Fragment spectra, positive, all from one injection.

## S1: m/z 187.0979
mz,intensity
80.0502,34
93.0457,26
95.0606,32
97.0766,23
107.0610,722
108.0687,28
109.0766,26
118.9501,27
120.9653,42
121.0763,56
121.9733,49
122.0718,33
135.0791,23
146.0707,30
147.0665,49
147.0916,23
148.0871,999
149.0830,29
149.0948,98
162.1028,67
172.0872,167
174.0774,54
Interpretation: Ion formula probably C10H11N4+. Estimated probability 0.67. RT 716 s.
Assigned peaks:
148.0871 C8H10N3+ (C2HN lost)
147.0665 C7H7N4+ (C3H4 lost)
121.0763 C7H9N2+ (C3H2N2 lost)
107.0610 C6H7N2+ (C4H4N2 lost)

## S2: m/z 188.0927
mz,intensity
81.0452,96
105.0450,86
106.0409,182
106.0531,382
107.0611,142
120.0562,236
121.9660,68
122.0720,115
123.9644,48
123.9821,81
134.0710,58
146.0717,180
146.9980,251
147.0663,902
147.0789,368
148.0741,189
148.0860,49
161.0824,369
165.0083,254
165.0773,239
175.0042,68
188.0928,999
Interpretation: Ion formula probably C9H10N5+. This spectrum alone may not be enough to confirm it. Estimated probability 0.53. RT 733 s.
Assigned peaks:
188.0928 C9H10N5+ precursor
161.0824 C8H9N4+ (HCN lost)
148.0741 C7H8N4+•
147.0789 C8H9N3+•
147.0663 C7H7N4+ (C2H3N lost)
146.0717 C8H8N3+ (CH2N2 lost)
134.0710 C7H8N3+ (C2H2N2 lost)
122.0720 C6H8N3+ (C3H2N2 lost)
120.0562 C6H6N3+ (C3H4N2 lost)
107.0611 C6H7N2+ (C3H3N3 lost)
106.0531 C6H6N2+•
106.0409 C5H4N3+ (C4H6N2 lost)
105.0450 C6H5N2+ (C3H5N3 lost)
81.0452 C4H5N2+

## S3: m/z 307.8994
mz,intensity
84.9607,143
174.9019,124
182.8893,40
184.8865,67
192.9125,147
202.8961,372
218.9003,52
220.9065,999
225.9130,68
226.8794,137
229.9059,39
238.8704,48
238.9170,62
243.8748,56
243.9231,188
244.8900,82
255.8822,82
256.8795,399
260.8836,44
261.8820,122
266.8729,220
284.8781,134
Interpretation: Reads as inorganic or metal-containing ion. Estimated probability 0.80. RT 847 s.

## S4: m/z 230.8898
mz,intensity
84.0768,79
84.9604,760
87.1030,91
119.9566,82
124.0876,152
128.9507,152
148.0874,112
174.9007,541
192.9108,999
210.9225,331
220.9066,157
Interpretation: Reads as inorganic or metal-containing ion. Estimated probability 0.80. RT 854 s.

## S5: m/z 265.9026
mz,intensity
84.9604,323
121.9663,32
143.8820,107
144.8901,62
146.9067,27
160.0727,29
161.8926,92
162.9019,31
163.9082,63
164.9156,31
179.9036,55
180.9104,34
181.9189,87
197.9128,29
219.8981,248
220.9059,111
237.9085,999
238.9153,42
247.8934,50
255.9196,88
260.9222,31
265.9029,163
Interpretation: Reads as inorganic or metal-containing ion. Estimated probability 0.80. RT 861 s.

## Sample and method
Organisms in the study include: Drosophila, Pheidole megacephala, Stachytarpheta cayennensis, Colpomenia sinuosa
MS platform: Q Exactive
This injection: material: seawater dissolved organic matter; method: C18 reverse phase, positive mode, Q Exactive; latitude and longitude as deposited: 21.63 N, 158.04 W; extract: methanol (100%)
Title: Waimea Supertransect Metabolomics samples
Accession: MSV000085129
